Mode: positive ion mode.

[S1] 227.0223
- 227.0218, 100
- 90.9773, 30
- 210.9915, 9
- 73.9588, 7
Likely inorganic or metal-containing ion. This scan alone may not settle the call. tR 0.8 min.

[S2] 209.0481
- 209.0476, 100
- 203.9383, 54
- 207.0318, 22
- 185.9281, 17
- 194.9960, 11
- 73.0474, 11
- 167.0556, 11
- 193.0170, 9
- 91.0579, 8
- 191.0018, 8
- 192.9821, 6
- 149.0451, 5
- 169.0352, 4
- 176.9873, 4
Likely inorganic or metal-containing ion. This scan alone may not settle the call. tR 0.6 min.

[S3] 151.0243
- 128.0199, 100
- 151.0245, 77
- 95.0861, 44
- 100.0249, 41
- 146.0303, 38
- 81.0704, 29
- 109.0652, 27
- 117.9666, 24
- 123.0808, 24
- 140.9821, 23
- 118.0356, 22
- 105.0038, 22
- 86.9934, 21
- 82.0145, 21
No confident formula. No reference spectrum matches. tR 0.8 min.

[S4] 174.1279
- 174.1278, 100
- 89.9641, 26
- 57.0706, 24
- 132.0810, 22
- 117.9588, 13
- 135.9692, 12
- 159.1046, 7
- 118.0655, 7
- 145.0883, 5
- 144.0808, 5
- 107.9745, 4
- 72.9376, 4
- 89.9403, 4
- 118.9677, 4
The ion is C12H16N+. tR 0.7 min.

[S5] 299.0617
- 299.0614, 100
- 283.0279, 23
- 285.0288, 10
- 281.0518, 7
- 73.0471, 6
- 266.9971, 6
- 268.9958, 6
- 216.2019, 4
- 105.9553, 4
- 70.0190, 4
Likely metal adduct ion. tR 0.6 min.

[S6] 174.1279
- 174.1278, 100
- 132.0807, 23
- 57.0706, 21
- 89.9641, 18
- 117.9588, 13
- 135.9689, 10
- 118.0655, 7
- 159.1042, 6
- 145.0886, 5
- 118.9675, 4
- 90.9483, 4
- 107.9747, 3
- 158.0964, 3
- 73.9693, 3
Tentatively 2,2,4-Trimethyl-1,2-dihydroquinoline, CC1=CC(C)(C)Nc2ccccc21 (C12H15N, [M+H]+). tR 0.6 min.
Assigned peaks: 57.0706: C4H9+ | 118.0655: C8H8N+ | 132.0807: C9H10N+ | 145.0886: C10H11N+• | 158.0964: C11H12N+ | 159.1042: C11H13N+• | 174.1278: C12H16N+ precursor
Possible structures for C12H15N [M+H]+ (probability): 2,2,4-Trimethyl-1,2-dihydroquinoline, CC1=CC(C)(C)Nc2ccccc21 0.60 | 3-tert-butyl-1H-indole, CC(C)(C)c1c[nH]c2ccccc12 0.06 | 2-tert-butyl-3H-indole, CC(C)(C)C1=Nc2ccccc2C1 0.04 | other 0.30

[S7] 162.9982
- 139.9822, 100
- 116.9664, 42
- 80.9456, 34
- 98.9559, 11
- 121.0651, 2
Likely inorganic or metal-containing ion. tR 0.6 min.

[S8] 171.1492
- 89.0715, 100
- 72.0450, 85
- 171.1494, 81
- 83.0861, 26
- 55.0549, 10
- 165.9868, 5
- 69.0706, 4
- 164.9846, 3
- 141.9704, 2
Likely formula C9H18N2O ([M+H]+, ion C9H19N2O+). tR 0.5 min.
Assigned peaks: 55.0549: C4H7+ | 69.0706: C5H9+ | 72.0450: C3H6NO+ | 83.0861: C6H11+ | 89.0715: C3H9N2O+ | 171.1494: C9H19N2O+ precursor
Possible structures for C9H18N2O [M+H]+ (probability): 3-Cyclohexyl-1,1-dimethylurea, CN(C)C(=O)NC1CCCCC1 0.28 | other 0.72

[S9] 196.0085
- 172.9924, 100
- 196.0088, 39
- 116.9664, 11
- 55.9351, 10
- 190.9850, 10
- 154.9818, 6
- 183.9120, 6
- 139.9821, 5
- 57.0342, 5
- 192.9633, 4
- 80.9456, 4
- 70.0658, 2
Likely inorganic or metal-containing ion. tR 0.6 min.

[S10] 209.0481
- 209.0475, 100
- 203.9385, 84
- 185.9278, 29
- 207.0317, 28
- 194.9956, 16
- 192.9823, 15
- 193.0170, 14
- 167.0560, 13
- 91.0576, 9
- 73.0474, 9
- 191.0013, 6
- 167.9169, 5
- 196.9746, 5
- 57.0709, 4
Likely inorganic or metal-containing ion. This scan alone may not settle the call. tR 0.5 min.

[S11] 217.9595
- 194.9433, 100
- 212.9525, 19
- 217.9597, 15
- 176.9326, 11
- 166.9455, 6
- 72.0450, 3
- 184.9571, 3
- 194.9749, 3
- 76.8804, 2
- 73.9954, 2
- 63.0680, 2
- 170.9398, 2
Likely inorganic or metal-containing ion. tR 0.6 min.

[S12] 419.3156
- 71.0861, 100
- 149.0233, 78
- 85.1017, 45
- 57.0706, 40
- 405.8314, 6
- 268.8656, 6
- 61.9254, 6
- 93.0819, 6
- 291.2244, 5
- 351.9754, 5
Formula candidates: C26H43O4+ (score 0.86, explains 56%). If right, neutral C26H42O4, [M+H]+. If C26H43O4+: fragment formulas: 149.0233 C8H5O3+, 85.1017 C6H13+, 71.0861 C5H11+, 57.0706 C4H9+. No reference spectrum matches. tR 0.7 min.

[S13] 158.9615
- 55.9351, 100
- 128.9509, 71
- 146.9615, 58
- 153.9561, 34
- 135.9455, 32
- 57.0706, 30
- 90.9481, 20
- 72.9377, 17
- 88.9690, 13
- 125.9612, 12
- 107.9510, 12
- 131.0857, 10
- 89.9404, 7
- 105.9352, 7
Likely inorganic or metal-containing ion. tR 0.6 min.

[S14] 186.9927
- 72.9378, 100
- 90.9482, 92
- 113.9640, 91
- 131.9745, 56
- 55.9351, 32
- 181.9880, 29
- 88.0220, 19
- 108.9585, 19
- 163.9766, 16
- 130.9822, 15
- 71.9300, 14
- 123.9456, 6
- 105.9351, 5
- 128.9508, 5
Likely inorganic or metal-containing ion. tR 0.6 min.

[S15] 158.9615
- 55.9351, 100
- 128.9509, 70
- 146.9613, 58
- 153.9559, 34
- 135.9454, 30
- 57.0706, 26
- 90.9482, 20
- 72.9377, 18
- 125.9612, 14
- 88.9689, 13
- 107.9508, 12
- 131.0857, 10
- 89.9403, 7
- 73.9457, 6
Likely inorganic or metal-containing ion. tR 0.8 min.

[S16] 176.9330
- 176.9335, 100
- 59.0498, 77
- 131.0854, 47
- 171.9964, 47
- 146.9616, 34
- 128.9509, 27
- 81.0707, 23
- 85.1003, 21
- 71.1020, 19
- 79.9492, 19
No confident formula. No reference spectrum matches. tR 0.7 min.

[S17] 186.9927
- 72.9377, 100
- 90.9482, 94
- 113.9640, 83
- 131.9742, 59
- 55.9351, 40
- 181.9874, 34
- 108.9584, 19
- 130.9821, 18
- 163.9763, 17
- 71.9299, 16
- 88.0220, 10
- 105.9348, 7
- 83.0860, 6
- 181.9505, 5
Likely inorganic or metal-containing ion. tR 0.5 min.

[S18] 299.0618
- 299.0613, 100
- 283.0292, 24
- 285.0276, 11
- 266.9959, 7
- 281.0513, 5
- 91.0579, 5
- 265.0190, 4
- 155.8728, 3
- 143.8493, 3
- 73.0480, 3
Likely metal adduct ion. tR 0.5 min.

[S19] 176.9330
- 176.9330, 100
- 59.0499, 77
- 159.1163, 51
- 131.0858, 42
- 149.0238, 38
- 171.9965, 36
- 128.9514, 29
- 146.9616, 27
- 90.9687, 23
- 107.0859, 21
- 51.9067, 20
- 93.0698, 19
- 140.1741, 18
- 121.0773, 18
No confident formula. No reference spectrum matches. tR 0.7 min.

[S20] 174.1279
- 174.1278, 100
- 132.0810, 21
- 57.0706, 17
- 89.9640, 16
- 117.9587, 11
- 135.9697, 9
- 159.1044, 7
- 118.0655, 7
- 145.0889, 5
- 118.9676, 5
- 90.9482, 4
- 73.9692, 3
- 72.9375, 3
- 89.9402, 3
Tentatively 2,2,4-Trimethyl-1,2-dihydroquinoline, CC1=CC(C)(C)Nc2ccccc21 (C12H15N, [M+H]+). tR 0.5 min.
Assigned peaks: 57.0706: C4H9+ | 118.0655: C8H8N+ | 132.0810: C9H10N+ | 145.0889: C10H11N+• | 159.1044: C11H13N+• | 174.1278: C12H16N+ precursor
Possible structures for C12H15N [M+H]+ (probability): 2,2,4-Trimethyl-1,2-dihydroquinoline, CC1=CC(C)(C)Nc2ccccc21 0.61 | 3-tert-butyl-1H-indole, CC(C)(C)c1c[nH]c2ccccc12 0.06 | 2-tert-butyl-3H-indole, CC(C)(C)C1=Nc2ccccc2C1 0.04 | other 0.29

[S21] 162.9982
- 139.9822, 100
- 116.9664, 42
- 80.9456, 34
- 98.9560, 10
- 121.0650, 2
Likely inorganic or metal-containing ion. tR 0.7 min.

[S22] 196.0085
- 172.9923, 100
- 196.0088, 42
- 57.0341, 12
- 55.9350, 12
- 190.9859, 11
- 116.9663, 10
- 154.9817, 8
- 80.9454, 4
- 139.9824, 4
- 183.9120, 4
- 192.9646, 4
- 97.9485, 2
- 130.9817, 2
Likely inorganic or metal-containing ion. tR 0.5 min.

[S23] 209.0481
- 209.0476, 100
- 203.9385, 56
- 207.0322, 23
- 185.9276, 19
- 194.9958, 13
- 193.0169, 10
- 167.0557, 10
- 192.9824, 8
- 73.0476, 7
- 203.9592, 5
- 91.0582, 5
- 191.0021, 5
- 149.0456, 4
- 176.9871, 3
Likely inorganic or metal-containing ion. This scan alone may not settle the call. tR 0.7 min.

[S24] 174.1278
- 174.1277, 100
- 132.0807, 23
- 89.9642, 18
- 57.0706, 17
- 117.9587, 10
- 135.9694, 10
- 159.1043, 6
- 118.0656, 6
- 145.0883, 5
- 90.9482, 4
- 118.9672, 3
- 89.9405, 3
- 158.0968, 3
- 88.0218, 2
Tentatively 2,2,4-Trimethyl-1,2-dihydroquinoline, CC1=CC(C)(C)Nc2ccccc21 (C12H15N, [M+H]+). tR 0.7 min.
Assigned peaks: 57.0706: C4H9+ | 118.0656: C8H8N+ | 132.0807: C9H10N+ | 145.0883: C10H11N+• | 158.0968: C11H12N+ | 159.1043: C11H13N+• | 174.1277: C12H16N+ precursor
Possible structures for C12H15N [M+H]+ (probability): 2,2,4-Trimethyl-1,2-dihydroquinoline, CC1=CC(C)(C)Nc2ccccc21 0.60 | 3-tert-butyl-1H-indole, CC(C)(C)c1c[nH]c2ccccc12 0.06 | 2-tert-butyl-3H-indole, CC(C)(C)C1=Nc2ccccc2C1 0.04 | other 0.30

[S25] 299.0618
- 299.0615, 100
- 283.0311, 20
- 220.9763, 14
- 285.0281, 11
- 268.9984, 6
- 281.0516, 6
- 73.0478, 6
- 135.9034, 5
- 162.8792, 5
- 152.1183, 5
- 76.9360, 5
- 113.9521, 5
Likely inorganic or metal-containing ion. This scan alone may not settle the call. tR 0.7 min.

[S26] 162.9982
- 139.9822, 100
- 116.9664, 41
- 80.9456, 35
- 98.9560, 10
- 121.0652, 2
Likely inorganic or metal-containing ion. tR 0.5 min.

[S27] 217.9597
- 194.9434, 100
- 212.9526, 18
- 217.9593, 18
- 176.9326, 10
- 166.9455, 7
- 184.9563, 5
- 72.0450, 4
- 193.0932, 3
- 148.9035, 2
Likely inorganic or metal-containing ion. tR 0.7 min.

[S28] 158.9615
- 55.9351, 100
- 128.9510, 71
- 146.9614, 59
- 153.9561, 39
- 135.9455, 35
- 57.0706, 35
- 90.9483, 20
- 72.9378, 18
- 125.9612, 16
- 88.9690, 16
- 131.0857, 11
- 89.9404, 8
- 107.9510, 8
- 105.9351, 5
Likely inorganic or metal-containing ion. tR 0.5 min.

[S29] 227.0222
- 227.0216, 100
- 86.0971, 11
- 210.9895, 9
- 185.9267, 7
Likely inorganic or metal-containing ion. This scan alone may not settle the call. tR 0.6 min.

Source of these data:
Species: Stanieria cyanosphaera SAG 33.87
Mass spectrometer: Q Exactive HF
Sample: extract: 80% methanol; setting: shaking flask culture; material: cell pellet
Dataset: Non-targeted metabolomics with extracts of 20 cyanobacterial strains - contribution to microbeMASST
